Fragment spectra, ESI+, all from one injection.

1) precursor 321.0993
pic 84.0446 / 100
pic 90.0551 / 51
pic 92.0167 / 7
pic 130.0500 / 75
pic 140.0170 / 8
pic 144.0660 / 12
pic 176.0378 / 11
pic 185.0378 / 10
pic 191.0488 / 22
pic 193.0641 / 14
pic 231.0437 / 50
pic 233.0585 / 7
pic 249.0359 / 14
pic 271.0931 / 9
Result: By mass alone: 130.0500 C5H8NO3+, 90.0551 C3H8NO2+, 84.0446 C4H6NO+. Possible markers: 84.0446 (glutamate or glutamine fragment). No formula scored well. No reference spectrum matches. It comes off at 117 s.

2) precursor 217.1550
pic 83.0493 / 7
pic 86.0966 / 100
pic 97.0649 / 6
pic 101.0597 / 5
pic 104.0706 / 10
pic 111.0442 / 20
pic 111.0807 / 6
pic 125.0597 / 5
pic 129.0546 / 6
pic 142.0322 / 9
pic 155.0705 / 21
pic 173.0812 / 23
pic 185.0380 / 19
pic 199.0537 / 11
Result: By mass alone: 129.0546 C6H9O3+, 111.0807 C7H11O+, 104.0706 C4H10NO2+, 97.0649 C6H9O+, 86.0966 C5H12N+, 83.0493 C5H7O+. Possible markers: 86.0966 (leucine or isoleucine immonium). Formula candidates: C10H21N2O3+ 0.15. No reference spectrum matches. It comes off at 156 s.

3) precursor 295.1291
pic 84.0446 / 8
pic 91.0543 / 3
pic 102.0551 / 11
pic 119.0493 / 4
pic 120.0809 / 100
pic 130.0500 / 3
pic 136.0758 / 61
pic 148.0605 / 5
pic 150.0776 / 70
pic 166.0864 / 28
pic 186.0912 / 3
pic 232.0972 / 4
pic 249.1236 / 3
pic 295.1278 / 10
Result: Likely Glutamylphenylalanine, NC(CCC(=O)NC(Cc1ccccc1)C(=O)O)C(=O)O (C14H18N2O5, [M+H]+). Confidence 0.76. It comes off at 175 s.
Peak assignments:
84.0446: C4H6NO+
102.0551: C4H8NO2+ (*CCC(N)C(=O)O)
120.0809: C8H10N+ phenylalanine immonium
136.0758: C8H10NO+
148.0605: C5H10NO4+
166.0864: C9H12NO2+ (*NC(Cc1ccccc1)C(=O)O)
295.1278: precursor
Candidates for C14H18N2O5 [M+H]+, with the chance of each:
Glutamylphenylalanine, NC(CCC(=O)NC(Cc1ccccc1)C(=O)O)C(=O)O (0.76)
other (0.24)

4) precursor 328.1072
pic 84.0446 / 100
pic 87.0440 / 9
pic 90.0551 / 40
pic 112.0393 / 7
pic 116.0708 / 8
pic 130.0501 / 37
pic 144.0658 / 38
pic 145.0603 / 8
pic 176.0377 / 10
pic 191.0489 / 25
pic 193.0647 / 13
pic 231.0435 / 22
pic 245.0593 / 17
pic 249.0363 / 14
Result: By mass alone: 144.0658 C6H10NO3+, 130.0501 C5H8NO3+, 116.0708 C5H10NO2+, 112.0393 C5H6NO2+, 90.0551 C3H8NO2+, 87.0440 C4H7O2+, 84.0446 C4H6NO+. Possible markers: 84.0446 (glutamate or glutamine fragment). No formula scored well. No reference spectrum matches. It comes off at 125 s.

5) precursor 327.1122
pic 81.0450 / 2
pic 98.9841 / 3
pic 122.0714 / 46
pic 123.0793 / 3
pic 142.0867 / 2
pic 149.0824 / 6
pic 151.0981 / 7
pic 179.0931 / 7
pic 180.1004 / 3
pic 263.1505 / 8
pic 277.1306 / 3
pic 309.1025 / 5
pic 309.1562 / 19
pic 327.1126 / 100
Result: By mass alone: 151.0981 C7H11N4+, 149.0824 C7H9N4+, 122.0714 C6H8N3+. No formula scored well. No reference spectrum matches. It comes off at 135 s.

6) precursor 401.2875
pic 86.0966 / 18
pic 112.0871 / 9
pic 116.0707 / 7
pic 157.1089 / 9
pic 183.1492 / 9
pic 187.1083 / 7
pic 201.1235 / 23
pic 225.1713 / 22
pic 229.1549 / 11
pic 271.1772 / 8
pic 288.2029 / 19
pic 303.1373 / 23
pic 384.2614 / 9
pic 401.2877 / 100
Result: Ion formula C18H37N6O4+; adduct and structure open. Confidence 1.00. It comes off at 161 s.
Peak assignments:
86.0966: C5H12N+
112.0871: C5H10N3+
116.0707: C5H10NO2+
157.1089: C6H13N4O+
183.1492: C10H19N2O+
187.1083: C8H15N2O3+
201.1235: C9H17N2O3+
225.1713: C11H21N4O+
229.1549: C11H21N2O3+
271.1772: C12H23N4O3+
288.2029: C12H26N5O3+
384.2614: C18H34N5O4+
401.2877: precursor

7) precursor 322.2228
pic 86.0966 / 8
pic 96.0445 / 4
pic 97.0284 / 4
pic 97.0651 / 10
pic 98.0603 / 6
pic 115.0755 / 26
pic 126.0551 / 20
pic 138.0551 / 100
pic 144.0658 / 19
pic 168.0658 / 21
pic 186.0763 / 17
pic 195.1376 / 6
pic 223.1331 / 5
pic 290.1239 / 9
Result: Ion formula C15H32NO6+; adduct and structure open. A better scan would help confirm this. Confidence 0.94. It comes off at 174 s.
Peak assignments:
97.0284: C5H5O2+
97.0651: C6H9O+
115.0755: C6H11O2+
168.0658: C8H10NO3+
195.1376: C12H19O2+
223.1331: C13H19O3+

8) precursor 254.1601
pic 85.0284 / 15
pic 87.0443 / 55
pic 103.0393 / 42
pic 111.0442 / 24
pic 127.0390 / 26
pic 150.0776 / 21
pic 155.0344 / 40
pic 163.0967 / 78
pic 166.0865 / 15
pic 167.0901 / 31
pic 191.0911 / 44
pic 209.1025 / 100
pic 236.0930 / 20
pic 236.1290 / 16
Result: Tentative composition C10H24NO6+. Confidence 0.58. It comes off at 110 s.
Peak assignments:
85.0284: C4H5O2+
87.0443: C4H7O2+
103.0393: C4H7O3+
111.0442: C6H7O2+
127.0390: C6H7O3+
163.0967: C7H15O4+
166.0865: C9H12NO2+
191.0911: C8H15O5+
209.1025: C8H17O6+

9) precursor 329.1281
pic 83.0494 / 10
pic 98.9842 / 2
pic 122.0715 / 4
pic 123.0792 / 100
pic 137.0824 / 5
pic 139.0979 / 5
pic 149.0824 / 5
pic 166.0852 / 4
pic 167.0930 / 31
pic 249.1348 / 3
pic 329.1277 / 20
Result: By mass alone: 167.0930 C7H11N4O+, 137.0824 C6H9N4+, 83.0494 C5H7O+. Formula candidates: C13H21N4O4S+ 0.48. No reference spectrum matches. It comes off at 114 s.

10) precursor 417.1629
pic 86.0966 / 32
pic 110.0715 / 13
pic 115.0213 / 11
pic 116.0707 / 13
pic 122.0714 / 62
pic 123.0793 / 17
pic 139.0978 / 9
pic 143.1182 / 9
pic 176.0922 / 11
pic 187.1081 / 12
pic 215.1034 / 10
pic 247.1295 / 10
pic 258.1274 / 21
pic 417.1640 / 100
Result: By mass alone: 143.1182 C7H15N2O+, 139.0978 C6H11N4+, 122.0714 C6H8N3+, 116.0707 C5H10NO2+, 110.0715 C5H8N3+, 86.0966 C5H12N+. Possible markers: 110.0715 (histidine immonium), 86.0966 (leucine or isoleucine immonium). Formula candidates: C17H29N4O4S2+ 0.31. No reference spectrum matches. It comes off at 169 s.

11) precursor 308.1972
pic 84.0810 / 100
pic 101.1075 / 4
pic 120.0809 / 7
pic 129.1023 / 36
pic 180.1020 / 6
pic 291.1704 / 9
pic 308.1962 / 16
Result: Tentatively COC(=O)C(Cc1ccccc1)NC(=O)C(N)CCCCN or a related isomer (C16H25N3O3, [M+H]+). Class: Carboxylic acids and derivatives. Confidence 0.68. It comes off at 136 s.
Peak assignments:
84.0810: C5H10N+
120.0809: C8H10N+
129.1023: C6H13N2O+
180.1020: C10H14NO2+
291.1704: C16H23N2O3+
308.1962: precursor
Candidates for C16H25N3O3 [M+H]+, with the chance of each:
COC(=O)C(Cc1ccccc1)NC(=O)C(N)CCCCN (0.68)
2-[[(2R)-2,6-diaminohexanoyl]amino]-4-phenylbutanoic acid, NCCCCC(N)C(=O)NC(CCc1ccccc1)C(=O)O (0.04)
other (0.28)

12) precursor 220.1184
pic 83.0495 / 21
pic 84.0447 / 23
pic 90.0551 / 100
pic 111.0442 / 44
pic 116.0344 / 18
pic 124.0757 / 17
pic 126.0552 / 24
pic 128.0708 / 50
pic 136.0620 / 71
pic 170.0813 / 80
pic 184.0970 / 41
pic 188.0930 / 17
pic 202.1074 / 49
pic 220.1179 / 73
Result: Likely pantothenic acid, CC(C)(CO)C(O)C(=O)NCCC(=O)O (C9H17NO5, [M+H]+). Confidence 0.78. It comes off at 110 s.
Peak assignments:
83.0495: C5H7O+
84.0447: C4H6NO+
90.0551: C3H8NO2+
111.0442: C6H7O2+
116.0344: C4H6NO3+ (*C(=O)NCCC(=O)O)
124.0757: C7H10NO+
126.0552: C6H8NO2+
128.0708: C6H10NO2+
170.0813: C8H12NO3+
184.0970: C9H14NO3+
202.1074: C9H16NO4+
220.1179: precursor
Candidates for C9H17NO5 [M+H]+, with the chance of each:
pantothenic acid, CC(C)(CO)C(O)C(=O)NCCC(=O)O (0.78)
2-[(2,4-dihydroxy-3,3-dimethylbutanoyl)amino]propanoic acid, CC(NC(=O)C(O)C(C)(C)CO)C(=O)O (0.04)
other (0.18)

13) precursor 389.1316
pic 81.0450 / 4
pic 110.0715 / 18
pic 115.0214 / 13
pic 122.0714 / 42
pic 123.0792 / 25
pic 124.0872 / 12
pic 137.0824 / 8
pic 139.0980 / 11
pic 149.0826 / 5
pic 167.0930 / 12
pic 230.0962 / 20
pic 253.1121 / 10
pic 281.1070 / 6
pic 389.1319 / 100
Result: By mass alone: 167.0930 C7H11N4O+, 149.0826 C7H9N4+, 139.0980 C6H11N4+, 137.0824 C6H9N4+, 124.0872 C6H10N3+, 122.0714 C6H8N3+, 110.0715 C5H8N3+, 81.0450 C4H5N2+. Possible markers: 110.0715 (histidine immonium). Formula candidates: C15H25N4O4S2+ 0.35. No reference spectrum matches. It comes off at 107 s.

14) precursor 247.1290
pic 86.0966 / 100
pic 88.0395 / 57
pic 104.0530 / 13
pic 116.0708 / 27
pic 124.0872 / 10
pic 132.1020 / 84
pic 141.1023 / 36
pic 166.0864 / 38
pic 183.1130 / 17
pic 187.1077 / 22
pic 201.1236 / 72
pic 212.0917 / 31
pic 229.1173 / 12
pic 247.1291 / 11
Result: Likely formula C10H18N2O5 ([M+H]+, ion C10H19N2O5+). Confidence 0.96. It comes off at 115 s.
Peak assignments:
86.0966: C5H12N+
88.0395: C3H6NO2+
116.0708: C5H10NO2+
132.1020: C6H14NO2+
141.1023: C7H13N2O+
166.0864: C9H12NO2+
183.1130: C9H15N2O2+
187.1077: C8H15N2O3+
201.1236: C9H17N2O3+
212.0917: C10H14NO4+
247.1291: precursor
Candidates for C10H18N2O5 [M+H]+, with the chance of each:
aspartylleucine, CC(C)CC(NC(=O)C(N)CC(=O)O)C(=O)O (0.30)
Asp-Ile, CCC(C)C(NC(=O)C(N)CC(=O)O)C(=O)O (0.23)
other (0.47)

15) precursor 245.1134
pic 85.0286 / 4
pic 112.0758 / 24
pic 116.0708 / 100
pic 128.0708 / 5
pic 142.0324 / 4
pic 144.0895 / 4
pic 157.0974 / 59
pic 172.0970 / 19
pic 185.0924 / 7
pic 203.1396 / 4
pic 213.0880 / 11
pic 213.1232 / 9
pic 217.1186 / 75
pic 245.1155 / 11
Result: Likely formula C10H16N2O5 ([M+H]+, ion C10H17N2O5+). Confidence 0.73. It comes off at 140 s.
Peak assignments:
85.0286: C4H5O2+
112.0758: C6H10NO+
116.0708: C5H10NO2+
128.0708: C6H10NO2+
157.0974: C7H13N2O2+
172.0970: C8H14NO3+
185.0924: C8H13N2O3+
213.0880: C9H13N2O4+
217.1186: C9H17N2O4+
245.1155: precursor

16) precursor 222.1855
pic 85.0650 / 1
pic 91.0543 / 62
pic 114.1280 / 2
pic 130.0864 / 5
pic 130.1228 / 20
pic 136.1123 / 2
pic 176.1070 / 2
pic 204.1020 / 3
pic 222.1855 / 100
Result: Likely formula C14H24NO ([M]+, ion C14H24NO+). Confidence 0.80. It comes off at 159 s.
Peak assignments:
91.0543: C7H7+
130.1228: C7H16NO+
222.1855: precursor
Candidates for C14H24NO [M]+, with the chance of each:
C[N+](C)(CCCCCO)Cc1ccccc1 (in silico) (0.19)
other (0.81)

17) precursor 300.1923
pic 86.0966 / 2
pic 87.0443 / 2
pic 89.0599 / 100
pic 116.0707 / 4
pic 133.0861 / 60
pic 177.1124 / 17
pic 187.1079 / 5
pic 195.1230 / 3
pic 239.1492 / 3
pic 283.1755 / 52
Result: Likely formula C14H25N3O4 ([M+H]+, ion C14H26N3O4+). Confidence 0.70. It comes off at 160 s.
Peak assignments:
187.1079: C8H15N2O3+

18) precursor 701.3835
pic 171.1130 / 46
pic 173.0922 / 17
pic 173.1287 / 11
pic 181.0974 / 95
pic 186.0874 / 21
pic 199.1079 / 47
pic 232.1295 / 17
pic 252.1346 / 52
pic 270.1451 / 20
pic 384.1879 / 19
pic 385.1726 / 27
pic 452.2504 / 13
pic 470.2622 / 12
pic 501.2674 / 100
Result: By mass alone: 173.1287 C8H17N2O2+, 173.0922 C7H13N2O3+, 171.1130 C8H15N2O2+. Formula candidates: C39H50FN6O5+ 0.39. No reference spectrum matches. It comes off at 176 s.

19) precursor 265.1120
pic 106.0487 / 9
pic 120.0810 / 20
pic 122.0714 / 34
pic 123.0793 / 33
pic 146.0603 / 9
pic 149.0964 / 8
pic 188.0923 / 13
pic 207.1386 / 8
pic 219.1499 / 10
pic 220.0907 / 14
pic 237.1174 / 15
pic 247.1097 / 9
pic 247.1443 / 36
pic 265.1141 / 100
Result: Mass differences fit CO to 237.1174, CH3NO to 220.0907. By mass alone: 149.0964 C10H13O+, 122.0714 C6H8N3+, 120.0810 C8H10N+. Possible markers: 120.0810 (phenylalanine immonium). No formula scored well. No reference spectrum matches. It comes off at 169 s.

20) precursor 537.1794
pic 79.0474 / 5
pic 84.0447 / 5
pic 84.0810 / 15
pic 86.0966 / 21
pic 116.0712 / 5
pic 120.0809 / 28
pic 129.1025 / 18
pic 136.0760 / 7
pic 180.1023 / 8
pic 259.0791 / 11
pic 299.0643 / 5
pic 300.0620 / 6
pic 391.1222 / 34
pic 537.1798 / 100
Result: Mass differences fit C6H10O4 to 391.1222. By mass alone: 136.0760 C8H10NO+, 129.1025 C6H13N2O+, 120.0809 C8H10N+, 86.0966 C5H12N+, 84.0810 C5H10N+, 84.0447 C4H6NO+. Possible markers: 136.0760 (tyrosine immonium), 120.0809 (phenylalanine immonium), 86.0966 (leucine or isoleucine immonium). No formula scored well. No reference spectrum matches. It comes off at 164 s.

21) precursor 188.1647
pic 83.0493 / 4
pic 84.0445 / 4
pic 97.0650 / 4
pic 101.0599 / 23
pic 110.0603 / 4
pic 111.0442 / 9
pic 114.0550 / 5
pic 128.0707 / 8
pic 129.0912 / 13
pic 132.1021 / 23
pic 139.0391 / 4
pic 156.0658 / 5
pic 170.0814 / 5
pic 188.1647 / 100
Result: Likely formula C10H21NO2 ([M+H]+, ion C10H22NO2+). Confidence 0.89. It comes off at 104 s.
Peak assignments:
83.0493: C5H7O+
84.0445: C4H6NO+
97.0650: C6H9O+
101.0599: C5H9O2+
129.0912: C7H13O2+
132.1021: C6H14NO2+
188.1647: precursor

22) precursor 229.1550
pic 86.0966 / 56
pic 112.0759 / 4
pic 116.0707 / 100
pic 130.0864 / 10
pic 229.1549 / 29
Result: Tentatively H-Ile-Pro-OH, CCC(C)C(N)C(=O)N1CCCC1C(=O)O or a related isomer (C11H20N2O3, [M+H]+). Class: Carboxylic acids and derivatives. Confidence 0.51. It comes off at 127 s.
Peak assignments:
86.0966: C5H12N+
112.0759: C6H10NO+
116.0707: C5H10NO2+
130.0864: C6H12NO2+
229.1549: precursor
Candidates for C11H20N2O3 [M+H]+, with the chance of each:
H-Ile-Pro-OH, CCC(C)C(N)C(=O)N1CCCC1C(=O)O (0.18)
Leucylproline, CC(C)CC(N)C(=O)N1CCCC1C(=O)O (0.14)
other (0.68)

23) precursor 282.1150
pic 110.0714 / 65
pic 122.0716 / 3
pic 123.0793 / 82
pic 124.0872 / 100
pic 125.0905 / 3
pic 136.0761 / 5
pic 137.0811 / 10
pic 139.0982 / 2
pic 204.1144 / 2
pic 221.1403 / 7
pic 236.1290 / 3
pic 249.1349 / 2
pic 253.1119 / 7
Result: By mass alone: 137.0811 C5H13O4+. No formula scored well. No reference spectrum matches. It comes off at 109 s.

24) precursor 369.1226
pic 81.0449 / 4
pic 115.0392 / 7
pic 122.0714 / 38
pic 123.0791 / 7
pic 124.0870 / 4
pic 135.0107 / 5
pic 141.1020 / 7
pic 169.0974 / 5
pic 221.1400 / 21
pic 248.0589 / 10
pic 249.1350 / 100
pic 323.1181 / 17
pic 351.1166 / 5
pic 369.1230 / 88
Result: Mass differences fit CH2O2 to 323.1181. By mass alone: 169.0974 C8H13N2O2+, 141.1020 C7H13N2O+, 122.0714 C6H8N3+, 115.0392 C5H7O3+. Formula candidates: C15H21N4O5S+ 0.37. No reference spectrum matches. It comes off at 125 s.

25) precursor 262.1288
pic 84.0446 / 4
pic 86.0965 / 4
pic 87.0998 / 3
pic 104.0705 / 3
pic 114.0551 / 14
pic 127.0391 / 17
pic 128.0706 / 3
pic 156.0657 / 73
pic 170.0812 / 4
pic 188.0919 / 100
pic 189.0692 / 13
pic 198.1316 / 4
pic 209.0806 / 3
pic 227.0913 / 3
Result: Likely formula C11H19NO6 ([M+H]+, ion C11H20NO6+). Confidence 0.83. It comes off at 104 s.
Peak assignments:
114.0551: C5H8NO2+
127.0391: C6H7O3+
156.0657: C7H10NO3+
188.0919: C8H14NO4+

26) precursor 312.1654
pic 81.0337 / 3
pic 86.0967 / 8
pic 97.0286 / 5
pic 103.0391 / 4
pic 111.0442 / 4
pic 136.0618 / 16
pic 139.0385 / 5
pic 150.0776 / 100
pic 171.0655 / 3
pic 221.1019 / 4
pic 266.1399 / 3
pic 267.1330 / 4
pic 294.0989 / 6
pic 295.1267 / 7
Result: Tentative composition C12H26NO8+. The call may need more than this one scan. It comes off at 151 s.

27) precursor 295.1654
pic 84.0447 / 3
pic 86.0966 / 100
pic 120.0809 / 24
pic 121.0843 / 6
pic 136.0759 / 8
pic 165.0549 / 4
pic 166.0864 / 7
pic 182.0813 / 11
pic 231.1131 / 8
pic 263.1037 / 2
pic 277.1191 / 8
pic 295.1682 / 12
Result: Tentatively H-Leu-Tyr-OH, CC(C)CC(N)C(=O)NC(Cc1ccc(O)cc1)C(=O)O or a related isomer (C15H22N2O4, [M+H]+). Confidence 0.55. It comes off at 144 s.
Peak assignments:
86.0966: C5H12N+
120.0809: C8H10N+
136.0759: C8H10NO+
165.0549: C9H9O3+
166.0864: C9H12NO2+
182.0813: C9H12NO3+
231.1131: C13H15N2O2+
295.1682: precursor
Candidates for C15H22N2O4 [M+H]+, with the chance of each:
H-Leu-Tyr-OH, CC(C)CC(N)C(=O)NC(Cc1ccc(O)cc1)C(=O)O (0.55)
Ile-Tyr, CCC(C)C(N)C(=O)NC(Cc1ccc(O)cc1)C(=O)O (0.11)
other (0.34)

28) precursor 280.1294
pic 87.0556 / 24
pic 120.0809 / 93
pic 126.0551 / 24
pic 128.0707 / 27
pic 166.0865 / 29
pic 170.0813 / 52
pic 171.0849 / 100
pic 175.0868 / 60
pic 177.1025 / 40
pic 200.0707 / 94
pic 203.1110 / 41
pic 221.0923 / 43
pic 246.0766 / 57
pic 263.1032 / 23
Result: Ion formula C13H18N3O4+; adduct and structure open. Class: Carboxylic acids and derivatives. Confidence 0.94. It comes off at 136 s.
Peak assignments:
87.0556: C3H7N2O+
120.0809: C8H10N+
126.0551: C6H8NO2+
128.0707: C6H10NO2+
166.0865: C9H12NO2+
170.0813: C8H12NO3+
175.0868: C10H11N2O+
177.1025: C10H13N2O+
200.0707: C12H10NO2+
221.0923: C11H13N2O3+
263.1032: C13H15N2O4+

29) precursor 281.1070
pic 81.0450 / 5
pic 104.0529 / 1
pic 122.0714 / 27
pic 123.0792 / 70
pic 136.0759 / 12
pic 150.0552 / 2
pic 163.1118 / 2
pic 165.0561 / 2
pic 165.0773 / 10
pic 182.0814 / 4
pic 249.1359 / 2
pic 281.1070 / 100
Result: Tentative composition C12H17N4O2S+. Confidence 0.81. It comes off at 106 s.
Peak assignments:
81.0450: C4H5N2+
122.0714: C6H8N3+
136.0759: C8H10NO+
165.0773: C7H9N4O+
281.1070: precursor

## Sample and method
Sample origin: Pseudo-nitzschia cuspidata
Acquired on: Q Exactive
Treatment: jasmonic acid
Method: Q Exactive
Study: 220420 PcuspJA EnvMetabOrbi
Repository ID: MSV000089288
